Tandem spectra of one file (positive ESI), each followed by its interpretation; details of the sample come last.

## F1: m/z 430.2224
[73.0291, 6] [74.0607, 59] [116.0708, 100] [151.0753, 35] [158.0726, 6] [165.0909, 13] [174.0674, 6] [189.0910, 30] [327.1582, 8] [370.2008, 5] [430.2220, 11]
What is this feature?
[M]+ of C24H32NO6; best candidate, uncertain: COc1ccc(CC2c3cc(OC)c(OC)cc3CC[N+]2(C)CCC(=O)[O-])cc1OC. Retention time: 3.9 min.
Peaks:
73.0291: C3H5O2+
74.0607: C3H8NO+
116.0708: C5H10NO2+
151.0753: C9H11O2+
165.0909: C10H13O2+
189.0910: C12H13O2+
327.1582: C20H23O4+
370.2008: C22H28NO4+ (C2H4O2 lost)
430.2220: C24H32NO6+ (precursor)
Chance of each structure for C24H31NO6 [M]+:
COc1ccc(CC2c3cc(OC)c(OC)cc3CC[N+]2(C)CCC(=O)[O-])cc1OC (0.50)
something else (0.50)

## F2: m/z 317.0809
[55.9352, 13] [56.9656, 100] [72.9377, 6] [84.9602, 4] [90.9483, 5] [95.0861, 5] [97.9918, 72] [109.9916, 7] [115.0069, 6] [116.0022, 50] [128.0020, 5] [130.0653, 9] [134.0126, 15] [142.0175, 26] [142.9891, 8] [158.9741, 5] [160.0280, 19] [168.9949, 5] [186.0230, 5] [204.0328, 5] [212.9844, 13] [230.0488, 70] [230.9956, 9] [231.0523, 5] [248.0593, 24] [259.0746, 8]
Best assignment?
Likely calcium adduct ion: CaC14H17N2O4+. Retention time: 5.2 min.

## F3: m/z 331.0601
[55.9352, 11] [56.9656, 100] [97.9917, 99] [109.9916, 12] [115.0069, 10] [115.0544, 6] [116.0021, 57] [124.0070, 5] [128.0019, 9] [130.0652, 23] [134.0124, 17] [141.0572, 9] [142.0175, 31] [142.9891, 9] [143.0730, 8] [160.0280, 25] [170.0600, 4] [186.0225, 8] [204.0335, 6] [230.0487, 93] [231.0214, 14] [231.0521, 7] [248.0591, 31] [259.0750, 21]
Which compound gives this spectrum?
Likely calcium adduct ion: CaC14H15N2O5+. Retention time: 5.2 min.

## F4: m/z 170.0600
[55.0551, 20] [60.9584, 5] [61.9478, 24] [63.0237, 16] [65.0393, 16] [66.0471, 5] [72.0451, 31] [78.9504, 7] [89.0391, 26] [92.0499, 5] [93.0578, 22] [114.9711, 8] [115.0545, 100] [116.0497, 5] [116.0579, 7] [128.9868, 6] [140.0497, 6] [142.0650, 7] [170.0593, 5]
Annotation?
Ion formula probably C11H8NO+. Retention time: 5.3 min.
Peaks:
63.0237: C5H3+
65.0393: C5H5+
89.0391: C7H5+ (C4H3NO lost)
115.0545: C9H7+ (C2HNO lost)
116.0497: C8H6N+ (C3H2O lost)
140.0497: C10H6N+ (CH2O lost)
142.0650: C10H8N+ (CO lost)
170.0593: C11H8NO+ (precursor)

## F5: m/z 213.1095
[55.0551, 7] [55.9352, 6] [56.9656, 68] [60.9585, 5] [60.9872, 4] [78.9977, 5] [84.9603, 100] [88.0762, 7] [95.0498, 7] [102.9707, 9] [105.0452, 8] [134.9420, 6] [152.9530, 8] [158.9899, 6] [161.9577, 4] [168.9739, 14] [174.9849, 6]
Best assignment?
Ion formula probably C9H18NaO4+. This spectrum alone may not be enough to confirm it. Some main peaks are unassigned, so the spectrum may be mixed. Retention time: 7.4 min.

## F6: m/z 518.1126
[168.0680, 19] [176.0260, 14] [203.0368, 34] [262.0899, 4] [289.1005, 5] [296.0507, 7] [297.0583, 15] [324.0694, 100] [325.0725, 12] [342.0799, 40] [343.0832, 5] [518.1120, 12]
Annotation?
[M+H]+ of C24H21ClFN3O7; a weak lead is 1-hydroxymidazolam beta-glucuronide, O=C(O)C1OC(OCc2ncc3n2-c2ccc(Cl)cc2C(c2ccccc2F)=NC3)C(O)C(O)C1O or something close to it. Retention time: 8.5 min.
Peaks:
168.0680: C11H8N2+•
203.0368: C11H8ClN2+
296.0507: C11H10N3O7+
297.0583: C17H11ClFN2+
324.0694: C18H12ClFN3+
342.0799: C18H14ClFN3O+
518.1120: C24H22ClFN3O7+ (precursor)
Chance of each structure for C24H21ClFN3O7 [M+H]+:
1-hydroxymidazolam beta-glucuronide, O=C(O)C1OC(OCc2ncc3n2-c2ccc(Cl)cc2C(c2ccccc2F)=NC3)C(O)C(O)C1O (0.61)
O=C(O)C1OC(OCc2cnc3n2-c2ccc(Cl)cc2C(c2ccccc2F)=NC3)C(O)C(O)C1O (0.08)
4-hydroxymidazolam beta-glucuronide, Cc1ncc2n1-c1ccc(Cl)cc1C(c1ccccc1F)=NC2OC1OC(C(=O)O)C(O)C(O)C1O (0.07)
something else (0.24)

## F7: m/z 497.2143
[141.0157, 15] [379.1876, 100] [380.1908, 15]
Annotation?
[M+Na]+ of C26H34O8; a weak lead is Methylprednisolone hemisuccinate, CC1CC2C(C(O)CC3(C)C2CCC3(O)C(=O)COC(=O)CCC(=O)O)C2(C)C=CC(=O)C=C12 or something close to it. Retention time: 11.4 min.
Peaks:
141.0157: C4H6NaO4+
379.1876: C22H28NaO4+
Chance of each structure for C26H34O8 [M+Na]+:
Methylprednisolone hemisuccinate, CC1CC2C(C(O)CC3(C)C2CCC3(O)C(=O)COC(=O)CCC(=O)O)C2(C)C=CC(=O)C=C12 (0.36)
CC1CC2C(C(O)CC3(C)C2CCC3(OC(=O)CCC(=O)O)C(=O)CO)C2(C)C=CC(=O)C=C12 (0.24)
CC1CC2C(C(OC(=O)CCC(=O)O)CC3(C)C2CCC3(O)C(=O)CO)C2(C)C=CC(=O)C=C12 (0.10)
CC1=CC(=O)C=C2CCC3C(C(O)CC4(C)C3CCC4(O)C(=O)COC(=O)CCC(=O)O)C12C (0.06)
something else (0.24)

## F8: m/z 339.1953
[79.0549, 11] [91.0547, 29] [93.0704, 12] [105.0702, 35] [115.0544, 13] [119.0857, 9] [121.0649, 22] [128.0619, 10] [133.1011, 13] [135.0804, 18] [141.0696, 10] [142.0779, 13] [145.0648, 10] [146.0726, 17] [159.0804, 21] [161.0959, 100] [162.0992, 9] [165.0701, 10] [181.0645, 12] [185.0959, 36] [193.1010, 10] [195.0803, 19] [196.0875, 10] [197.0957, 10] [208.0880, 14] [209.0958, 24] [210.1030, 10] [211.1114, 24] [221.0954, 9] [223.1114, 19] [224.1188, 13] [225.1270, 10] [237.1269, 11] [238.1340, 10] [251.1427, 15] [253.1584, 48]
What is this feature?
Ion formula probably C22H27O3+. Retention time: 12.4 min.
Peaks:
79.0549: C6H7+
91.0547: C7H7+
93.0704: C7H9+
105.0702: C8H9+
115.0544: C9H7+
119.0857: C9H11+
121.0649: C8H9O+
128.0619: C10H8+•
133.1011: C10H13+
135.0804: C9H11O+
141.0696: C11H9+
142.0779: C11H10+•
145.0648: C10H9O+
146.0726: C10H10O+•
159.0804: C11H11O+
161.0959: C11H13O+
165.0701: C13H9+
181.0645: C13H9O+
185.0959: C13H13O+
193.1010: C15H13+
195.0803: C14H11O+
197.0957: C14H13O+
208.0880: C15H12O+•
209.0958: C15H13O+
211.1114: C15H15O+
221.0954: C16H13O+
223.1114: C16H15O+
224.1188: C16H16O+•
225.1270: C16H17O+
237.1269: C17H17O+
251.1427: C18H19O+ (C4H8O2 lost)
253.1584: C18H21O+ (C4H6O2 lost)

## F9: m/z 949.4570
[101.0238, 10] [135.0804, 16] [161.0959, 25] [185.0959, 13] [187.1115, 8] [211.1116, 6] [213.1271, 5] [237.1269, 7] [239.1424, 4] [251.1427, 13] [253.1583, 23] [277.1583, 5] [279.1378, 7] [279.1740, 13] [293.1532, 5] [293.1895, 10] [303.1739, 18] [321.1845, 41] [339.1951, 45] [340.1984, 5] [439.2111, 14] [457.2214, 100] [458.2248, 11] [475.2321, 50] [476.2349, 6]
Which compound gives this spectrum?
Ion formula probably C52H69O16+. This ion alone may not settle the call. Retention time: 12.4 min.
Peaks:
101.0238: C4H5O3+
135.0804: C9H11O+
161.0959: C11H13O+
185.0959: C13H13O+
187.1115: C13H15O+
211.1116: C15H15O+
213.1271: C15H17O+
237.1269: C17H17O+
239.1424: C17H19O+
251.1427: C18H19O+
253.1583: C18H21O+
277.1583: C20H21O+
279.1378: C19H19O2+
279.1740: C20H23O+
293.1532: C20H21O2+
293.1895: C21H25O+
303.1739: C22H23O+
321.1845: C22H25O2+
339.1951: C22H27O3+
439.2111: C26H31O6+
457.2214: C26H33O7+
475.2321: C26H35O8+

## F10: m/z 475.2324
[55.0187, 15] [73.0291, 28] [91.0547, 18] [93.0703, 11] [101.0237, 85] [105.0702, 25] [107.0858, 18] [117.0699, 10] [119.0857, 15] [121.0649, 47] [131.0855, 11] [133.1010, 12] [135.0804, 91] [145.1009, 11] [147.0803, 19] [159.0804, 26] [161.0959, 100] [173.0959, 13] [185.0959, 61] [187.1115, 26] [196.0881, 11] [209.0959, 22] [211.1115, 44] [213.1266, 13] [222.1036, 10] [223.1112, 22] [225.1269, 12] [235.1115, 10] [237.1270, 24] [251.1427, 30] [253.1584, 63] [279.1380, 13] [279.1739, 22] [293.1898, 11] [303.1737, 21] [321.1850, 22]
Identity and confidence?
[M+H]+ of C26H34O8; best candidate, uncertain: Methylprednisolone hemisuccinate, CC1CC2C(C(O)CC3(C)C2CCC3(O)C(=O)COC(=O)CCC(=O)O)C2(C)C=CC(=O)C=C12. Retention time: 12.4 min.
Peaks:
55.0187: C3H3O+
73.0291: C3H5O2+
91.0547: C7H7+
93.0703: C7H9+
101.0237: C4H5O3+
105.0702: C8H9+
107.0858: C8H11+
117.0699: C9H9+
119.0857: C9H11+
121.0649: C8H9O+
131.0855: C10H11+
133.1010: C10H13+
135.0804: C9H11O+
145.1009: C11H13+
147.0803: C10H11O+
159.0804: C11H11O+
161.0959: C11H13O+
173.0959: C12H13O+
185.0959: C13H13O+
187.1115: C13H15O+
196.0881: C14H12O+•
209.0959: C15H13O+
211.1115: C15H15O+
213.1266: C15H17O+
222.1036: C16H14O+•
223.1112: C16H15O+
225.1269: C16H17O+
235.1115: C17H15O+
237.1270: C17H17O+
251.1427: C18H19O+
253.1584: C18H21O+
279.1380: C19H19O2+
279.1739: C20H23O+
293.1898: C21H25O+
321.1850: C22H25O2+
Chance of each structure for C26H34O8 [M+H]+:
Methylprednisolone hemisuccinate, CC1CC2C(C(O)CC3(C)C2CCC3(O)C(=O)COC(=O)CCC(=O)O)C2(C)C=CC(=O)C=C12 (0.53)
CC1CC2C(C(OC(=O)CCC(=O)O)CC3(C)C2CCC3(O)C(=O)CO)C2(C)C=CC(=O)C=C12 (0.10)
CC1CC2C(C(O)CC3(C)C2CCC3(OC(=O)CCC(=O)O)C(=O)CO)C2(C)C=CC(=O)C=C12 (0.09)
CC1=CC(=O)C=C2CCC3C(C(O)CC4(C)C3CCC4(O)C(=O)COC(=O)CCC(=O)O)C12C (0.04)
something else (0.24)

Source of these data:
Run type: pooled QC
Method: reversed-phase C18 LC, Q Exactive, data-dependent MS/MS
Dataset: MetaboLights MTBLS946 - GNPS Urinary metabolomics reveals kynurenine pathway perturbation in newborns with transposition of great arteries after surgical repair.
